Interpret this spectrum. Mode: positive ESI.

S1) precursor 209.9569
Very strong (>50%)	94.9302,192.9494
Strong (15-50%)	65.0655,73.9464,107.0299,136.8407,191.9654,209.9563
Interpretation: Reads as inorganic or metal-containing ion. Confidence 0.65. Observed at 0.2 min.

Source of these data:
Organism: Solanum tuberosum
Instrument: Orbitrap
Extract: methanol with 1% acetic acid
Material: tuber skin (periderm)
